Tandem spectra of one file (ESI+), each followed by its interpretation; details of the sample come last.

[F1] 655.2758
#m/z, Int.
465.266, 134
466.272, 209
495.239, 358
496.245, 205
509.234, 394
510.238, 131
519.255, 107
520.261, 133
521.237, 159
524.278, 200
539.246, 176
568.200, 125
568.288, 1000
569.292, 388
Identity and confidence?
Tentative composition C36H39N4O8+. This scan alone may not settle the call. tR 1195 s.

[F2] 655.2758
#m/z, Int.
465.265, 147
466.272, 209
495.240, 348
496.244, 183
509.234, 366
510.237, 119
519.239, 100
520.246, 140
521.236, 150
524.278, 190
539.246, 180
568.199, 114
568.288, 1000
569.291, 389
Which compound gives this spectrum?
Tentative composition C36H39N4O8+. This scan alone may not settle the call. tR 1196 s.

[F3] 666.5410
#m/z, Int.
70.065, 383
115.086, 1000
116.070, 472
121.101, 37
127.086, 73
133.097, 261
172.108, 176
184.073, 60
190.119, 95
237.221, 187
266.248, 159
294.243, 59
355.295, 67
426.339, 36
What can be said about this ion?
Tentative composition C38H72N3O6+. tR 1206 s.
Annotated peaks: 70.065: C4H8N+; 115.086: C5H11N2O+; 116.070: C5H10NO2+; 127.086: C6H11N2O+; 133.097: C5H13N2O2+; 172.108: C7H14N3O2+; 190.119: C7H16N3O3+; 237.221: C16H29O+; 266.248: C17H32NO+; 294.243: C18H32NO2+; 355.295: C20H39N2O3+

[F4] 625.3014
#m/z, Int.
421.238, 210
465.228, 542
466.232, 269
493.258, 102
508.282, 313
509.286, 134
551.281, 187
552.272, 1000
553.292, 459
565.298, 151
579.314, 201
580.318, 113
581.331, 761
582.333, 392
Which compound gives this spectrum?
Ion C36H41N4O6+, likely [M+H]+ of C36H40N4O6; structure open. tR 1208 s.
Candidates for C36H40N4O6 [M+H]+, with the chance of each: C=CC1=C(C)C2=NC1=CC1=NC(=CC3=C(C)C(=C(O)O)C(=N3)C(CC(=O)OCC)=C3NC(=C2)C(C)C3CCC(=O)O)C(CC)=C1C: 8%; CCC1=C(C)C2=CC3=C(C=CO)C(C)(O)C(=CC4=NC(=CC5=NC(=CC1=N2)C(C)=C5CCC(=O)OC)C(CCC(=O)OC)=C4C)N3: 6%; something else: 86%
Annotated peaks: 552.272: C33H36N4O4+•; 553.292: C34H39N3O4+•

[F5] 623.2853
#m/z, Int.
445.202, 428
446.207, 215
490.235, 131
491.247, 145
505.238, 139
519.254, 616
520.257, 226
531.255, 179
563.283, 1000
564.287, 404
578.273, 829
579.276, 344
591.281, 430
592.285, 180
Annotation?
Tentative composition C36H39N4O6+. This scan alone may not settle the call. tR 1229 s.

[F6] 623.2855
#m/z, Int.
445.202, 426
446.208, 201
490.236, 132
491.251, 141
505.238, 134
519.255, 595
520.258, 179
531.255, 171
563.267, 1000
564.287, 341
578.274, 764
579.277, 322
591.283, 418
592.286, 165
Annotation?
Tentative composition C36H39N4O6+. This scan alone may not settle the call. tR 1231 s.

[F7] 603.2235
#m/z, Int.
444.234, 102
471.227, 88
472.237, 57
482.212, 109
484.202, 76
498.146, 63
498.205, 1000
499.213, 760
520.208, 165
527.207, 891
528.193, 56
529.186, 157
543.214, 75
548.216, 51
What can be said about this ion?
Tentative composition C35H31N4O6+. tR 1255 s.
Candidates for C35H30N4O6 [M+H]+, with the chance of each: C=CC1=C(C)c2cc3[nH]c(cc4nc(c5c6[nH]c(cc1n2)c(C)c6C(=O)C5(O)C(=O)OC)C(C=CC(=O)O)=C4C)c(C)c3C=C: 42%; C=CC1=C(C)C2=NC1=CC1=C(C)C3=C(O)C(C(=O)OC)C(=C4N=C(C=c5[nH]c(c(C=C)c5C)=C2)C(C)=C4C=CC2(O)OO2)C3=N1: 4%; something else: 54%
Annotated peaks: 472.237: C32H30N3O+; 482.212: C34H28NO2+; 484.202: C32H26N3O2+; 499.213: C32H27N4O2+; 527.207: C33H27N4O3+; 529.186: C32H25N4O4+; 548.216: C33H30N3O5+

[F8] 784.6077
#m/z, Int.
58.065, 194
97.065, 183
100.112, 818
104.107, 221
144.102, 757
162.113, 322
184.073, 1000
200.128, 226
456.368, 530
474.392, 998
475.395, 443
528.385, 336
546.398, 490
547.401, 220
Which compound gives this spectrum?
Small ions: 162.113 C7H16NO3+, 144.102 C7H14NO2+, 104.107 C5H14NO+, 100.112 C6H14N+, 97.065 C6H9O+, 58.065 C3H8N+. Possible markers: 104.107 (choline). tR 1256 s.

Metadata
Source given for the study: environmental samples
Acquired on: Q Exactive
Preparation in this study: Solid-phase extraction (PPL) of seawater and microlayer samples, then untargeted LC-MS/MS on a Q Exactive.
Setting: seaspray mesocosm
Extract: solid-phase extraction (PPL)
Material: total organic matter
Dataset: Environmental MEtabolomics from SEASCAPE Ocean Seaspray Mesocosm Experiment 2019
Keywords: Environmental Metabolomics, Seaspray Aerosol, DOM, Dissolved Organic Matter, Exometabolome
